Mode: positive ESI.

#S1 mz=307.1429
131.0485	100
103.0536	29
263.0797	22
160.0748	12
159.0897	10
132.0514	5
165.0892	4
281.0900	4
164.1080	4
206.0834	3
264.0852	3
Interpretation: [M+H]+ of C19H18N2O2; best candidate, uncertain: N-[2-(5-hydroxy-1H-indol-3-yl)ethyl]-3-phenylprop-2-enamide, O=C(C=Cc1ccccc1)NCCc1c[nH]c2ccc(O)cc12. It comes off at 5.1 min.
Peak assignments: 103.0536 C8H7+; 131.0485 C9H7O+; 160.0748 C10H10NO+; 263.0797 C16H11N2O2+ (C3H8 lost)
Ranked candidates for C19H18N2O2 [M+H]+: N-[2-(5-hydroxy-1H-indol-3-yl)ethyl]-3-phenylprop-2-enamide, O=C(C=Cc1ccccc1)NCCc1c[nH]c2ccc(O)cc12 (0.59); not listed (0.41)

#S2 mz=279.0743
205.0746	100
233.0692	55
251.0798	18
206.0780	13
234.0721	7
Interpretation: Ion C16H11N2O3+, likely [M+H]+ of C16H10N2O3; structure open. A better scan would help confirm this. It comes off at 5.1 min.
Peak assignments: 205.0746 C14H9N2+ (C2H2O3 lost); 251.0798 C15H11N2O2+ (CO lost)
Ranked candidates for C16H10N2O3 [M+H]+: 1-(furan-3-yl)-9H-pyrido[3,4-b]indole-3-carboxylic acid, O=C(O)c1cc2c([nH]c3ccccc32)c(-c2ccoc2)n1 (0.12); Dehydroxymethylflazine, O=C(O)c1cc2c([nH]c3ccccc32)c(-c2ccco2)n1 (0.11); not listed (0.77)

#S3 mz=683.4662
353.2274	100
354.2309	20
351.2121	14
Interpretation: Best ion formula, uncertain: C36H68NaO10+. It comes off at 5.2 min.

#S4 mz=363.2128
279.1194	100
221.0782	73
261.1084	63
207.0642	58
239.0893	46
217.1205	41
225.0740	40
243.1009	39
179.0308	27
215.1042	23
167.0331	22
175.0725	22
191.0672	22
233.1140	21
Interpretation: Unknown. It comes off at 5.4 min.

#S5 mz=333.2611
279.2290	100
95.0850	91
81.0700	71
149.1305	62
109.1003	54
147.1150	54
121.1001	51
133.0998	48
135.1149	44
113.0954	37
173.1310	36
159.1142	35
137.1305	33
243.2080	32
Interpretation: Mass differences fit 3 H2O to 279.2290. Fragments with one fitting formula: 81.0700 C6H9+. It comes off at 5.4 min.

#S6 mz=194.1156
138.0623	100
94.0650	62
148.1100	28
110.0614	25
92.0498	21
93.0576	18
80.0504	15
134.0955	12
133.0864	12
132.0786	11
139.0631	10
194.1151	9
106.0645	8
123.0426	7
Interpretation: Mass differences fit CH2O2 to 148.1100, C2H4O2 to 134.0955. Fragments with one fitting formula: 94.0650 C6H8N+. It comes off at 5.4 min.

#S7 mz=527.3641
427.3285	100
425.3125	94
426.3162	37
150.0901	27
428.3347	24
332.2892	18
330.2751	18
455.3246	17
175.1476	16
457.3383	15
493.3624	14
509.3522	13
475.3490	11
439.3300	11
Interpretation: Ion C28H51N2O7+, likely [M+H]+ of C28H50N2O7; structure open. It comes off at 5.5 min.
Peak assignments: 175.1476 C13H19+; 425.3125 C24H43NO5+•

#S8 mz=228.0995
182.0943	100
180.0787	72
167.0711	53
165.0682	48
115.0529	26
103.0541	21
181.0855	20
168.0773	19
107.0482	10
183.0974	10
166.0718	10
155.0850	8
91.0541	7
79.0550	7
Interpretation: Mass differences fit CH2O2 to 182.0943. Fragments with one fitting formula: 103.0541 C8H7+, 91.0541 C7H7+, 79.0550 C6H7+. It comes off at 5.5 min.

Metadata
Source given for the study: food fermentation metagenome
Instrument: maXis
Preparation in this study: Standard ethanol extraction; C18 reversed-phase UHPLC; Bruker maXis Impact QTOF, positive mode data-dependent MS/MS.
Sample metadata: method: C18 UHPLC, positive mode, maXis Impact; extract: ethanol; beverage type: grain/grass; material: pumpkin beer home brew AS sample
Title: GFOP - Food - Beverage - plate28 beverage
Tags: food, beverage, GFOP
